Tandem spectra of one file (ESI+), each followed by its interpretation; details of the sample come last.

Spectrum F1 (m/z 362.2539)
	"67.0546","31" (C5H7+)
	"69.0703","31" (C5H9+)
	"81.0701","100" (C6H9+)
	"93.0700","51" (C7H9+)
	"95.0856","59" (C7H11+)
	"97.0650","43" (C6H9O+)
	"107.0857","47" (C8H11+)
	"109.0650","38" (C7H9O+)
	"109.1013","48" (C8H13+)
	"119.0857","34" (C9H11+)
	"121.1013","47"
	"133.1013","33" (C10H13+)
	"135.1170","54" (C10H15+)
	"137.0963","29" (C9H13O+)
	"145.1013","26" (C11H13+)
	"147.1170","32" (C11H15+)
	"149.1328","26" (C11H17+)
	"155.1068","27" (C9H15O2+)
	"195.1381","38" (C12H19O2+)
	"273.1852","40" (C18H25O2+ (loss of H11NO4))
	"291.1958","86" (C18H27O3+ (loss of H9NO3))
	"309.2063","63" (C18H29O4+ (loss of 2 H2O + NH3))
Annotation: Tentatively delta14-9-PhytoF, CCC(O)C=CC(O)C1CC(O)C(CCCCCCCC(=O)O)O1 or a related isomer (C18H32O6, [M+NH4]+). Retention 3.2 min.
Possible structures for C18H32O6 [M+NH4]+ (probability): delta14-10-PhytoF, CCC(O)C=CC1OC(C(O)CCCCCCCC(=O)O)CC1O: 0.12; delta14-9-PhytoF, CCC(O)C=CC(O)C1CC(O)C(CCCCCCCC(=O)O)O1: 0.06; FA 18:2+4O, CCC(O)C1CC(O)C(C=CC(O)CCCCCCCC(=O)O)O1: 0.06; delta10-13-PhytoF, CCC1OC(C(O)C=CC(O)CCCCCCCC(=O)O)CC1O: 0.05; other: 0.71

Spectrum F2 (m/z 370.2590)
	"81.0701","81" (C6H9+)
	"95.0857","57" (C7H11+)
	"105.0701","30" (C8H9+)
	"107.0856","53" (C8H11+)
	"109.1014","52" (C8H13+)
	"119.0856","34" (C9H11+)
	"121.1013","56"
	"123.1170","37" (C9H15+)
	"133.1014","36" (C10H13+)
	"135.1169","30" (C10H15+)
	"137.0965","31" (C9H13O+)
	"139.1118","34" (C9H15O+)
	"147.1170","29" (C11H15+)
	"153.0913","32" (C9H13O2+)
	"212.1282","65" (C11H18NO3+)
	"227.1069","33"
	"229.1229","32"
	"298.1886","48"
	"299.2014","100" (C20H27O2+ (loss of H9NO3))
	"316.1993","69"
	"317.2128","70"
	"335.2219","44" (C20H31O4+ (loss of H2O + NH3))
Annotation: Tentative composition C20H36NO5+. A better scan would help confirm this. Retention 3.2 min.

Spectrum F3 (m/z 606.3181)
	"72.0811","6" (C4H10N+)
	"86.0966","6" (C5H12N+)
	"107.0492","16" (C7H7O+)
	"112.1121","4" (C7H14N+)
	"116.0708","8" (C5H10NO2+)
	"120.0810","8" (C8H10N+)
	"123.0443","4"
	"149.0600","5" (C9H9O2+)
	"205.1337","5" (C12H17N2O+)
	"206.1178","100" (C12H16NO2+)
	"207.1212","13"
	"222.1128","10" (C12H16NO3+)
	"236.1283","6" (C13H18NO3+)
	"263.1392","6" (C14H19N2O3+)
	"277.1914","38" (C16H25N2O2+)
	"278.1949","7"
	"293.1866","5" (C16H25N2O3+)
	"299.1424","4"
	"355.1176","5" (C20H19O6+)
	"440.2548","17" (C25H34N3O4+)
	"441.2617","4"
	"458.2653","4" (C25H36N3O5+)
Annotation: Tentative composition C34H44N3O7+. Retention 3.2 min.
Possible structures for C34H43N3O7 [M+H]+ (probability): O=C(CCc1ccc(O)cc1)NCCCCN(CCCNC(=O)CCc1ccc(O)cc1)C(=O)CCc1ccc(O)c(O)c1 (in silico): 0.06; O=C(CCc1ccc(O)c(O)c1)NCCCCN(CCCNC(=O)CCc1ccc(O)cc1)C(=O)CCc1ccc(O)cc1 (in silico): 0.04; other: 0.90

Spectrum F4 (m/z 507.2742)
	"60.0813","39" (C3H10N+)
	"81.0701","23" (C6H9+)
	"85.0286","100" (C4H5O2+)
	"86.0966","20" (C5H12N+)
	"93.0700","24" (C7H9+)
	"95.0857","19" (C7H11+)
	"105.0700","17" (C8H9+)
	"107.0856","19" (C8H11+)
	"109.1014","21" (C8H13+)
	"119.0857","35" (C9H11+)
	"120.0809","28" (C8H10N+)
	"121.1014","20"
	"126.0222","90" (C2H8NO3S+)
	"137.0963","24" (C9H13O+)
	"144.1021","33" (C7H14NO2+)
	"175.1483","23" (C13H19+)
	"180.1022","18" (C10H14NO2+)
	"185.1327","21" (C14H17+)
	"203.1434","21" (C14H19O+)
	"221.1539","47" (C14H21O2+)
	"382.2592","43" (C21H36NO5+)
	"507.2737","37" (C23H43N2O8S+ (precursor))
Annotation: Likely formula C23H42N2O8S ([M+H]+, ion C23H43N2O8S+). Retention 3.2 min.
Possible structures for C23H42N2O8S [M+H]+ (probability): C[N+](C)(C)CC(CC(=O)[O-])OC(=O)CCCCCCCC=CCCCC(=O)NCCS(=O)(=O)O (in silico): 0.11; other: 0.89

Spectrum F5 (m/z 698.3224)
	"70.0655","7" (C4H8N+)
	"86.0966","7" (C5H12N+)
	"106.0653","100" (C7H8N+)
	"107.0686","6"
	"116.0708","3"
	"146.0603","3"
	"160.0429","17" (C6H10NO2S+)
	"163.0868","5" (C9H11N2O+)
	"173.0712","3"
	"174.0550","7" (C10H8NO2+)
	"180.1021","8" (C10H14NO2+)
	"192.0480","4" (C10H10NOS+)
	"201.0659","7"
	"225.1388","5"
	"271.1442","3"
	"283.1446","6"
	"301.1552","9"
	"303.1703","3"
	"333.0907","8"
	"350.1175","5"
	"450.1698","16" (C21H28N3O6S+)
	"451.1743","4"
Annotation: Likely formula C35H47N5O8S ([M+H]+, ion C35H48N5O8S+). A better scan would help confirm this. Retention 3.2 min.

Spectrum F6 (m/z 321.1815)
	"81.0702","49" (C6H9+)
	"83.0858","34" (C6H11+)
	"93.0700","41" (C7H9+)
	"95.0492","27" (C6H7O+)
	"95.0856","47" (C7H11+)
	"107.0857","33" (C8H11+)
	"108.0809","64" (C7H10N+)
	"109.1013","37" (C8H13+)
	"121.1014","30"
	"123.1170","43" (C9H15+)
	"126.0915","49" (C7H12NO+)
	"147.0443","31" (C9H7O2+)
	"150.0916","83" (C9H12NO+)
	"151.0756","51" (C9H11O2+)
	"168.1022","100" (C9H14NO2+)
	"175.0757","53" (C11H11O2+)
	"178.0865","63" (C10H12NO2+)
	"196.0969","26" (C10H14NO3+)
	"275.1756","37" (C16H23N2O2+ (loss of CH2O2))
	"285.1125","62"
	"286.1159","27"
	"303.1712","26" (C17H23N2O3+ (loss of H2O))
Annotation: Likely formula C17H24N2O4 ([M+H]+, ion C17H25N2O4+). A better scan would help confirm this. Retention 3.2 min.

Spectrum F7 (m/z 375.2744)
	"81.0701","34" (C6H9+)
	"85.0650","21" (C5H9O+)
	"93.0700","30" (C7H9+)
	"95.0492","16" (C6H7O+)
	"95.0856","30" (C7H11+)
	"107.0856","25" (C8H11+)
	"109.1013","27" (C8H13+)
	"110.0714","20"
	"119.0857","20" (C9H11+)
	"121.1014","23"
	"123.1169","51" (C9H15+)
	"133.1013","15" (C10H13+)
	"135.1170","18" (C10H15+)
	"156.0770","74"
	"167.1069","16" (C10H15O2+)
	"219.1747","100"
	"220.1779","31"
	"221.1538","24"
	"247.1696","22"
	"265.1802","33"
	"283.1905","24"
	"341.1024","27"
Annotation: Likely formula C20H38O6 ([M+H]+, ion C20H39O6+). A better scan would help confirm this. Retention 3.2 min.

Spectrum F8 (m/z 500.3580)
	"95.0856","55" (C7H11+)
	"101.0599","47" (C5H9O2+)
	"113.0962","44" (C7H13O+)
	"126.0221","79"
	"130.0653","53"
	"145.1014","35" (C11H13+)
	"159.1170","41" (C12H15+)
	"166.0501","56" (C8H8NO3+)
	"166.0865","52" (C9H12NO2+)
	"180.1022","32" (C10H14NO2+)
	"185.1328","31" (C14H17+)
	"211.1484","85" (C16H19+)
	"245.1652","35"
	"253.1954","72" (C19H25+)
	"271.2057","39" (C19H27O+)
	"281.2266","61"
	"295.1445","36"
	"323.2372","75"
	"411.2898","100" (C27H39O3+ (loss of H11NO4))
	"412.2930","33"
	"429.3004","55" (C27H41O4+ (loss of H9NO3))
	"448.2520","38"
Annotation: Tentative composition C27H50NO7+. Retention 3.2 min.

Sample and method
Organism or sample type: Mus musculus
Instrument: Q Exactive
Material: feces
Method: C18 positive mode DDA Q Exactive
Dataset: Maternal Infant Mouse Antibiotics
Repository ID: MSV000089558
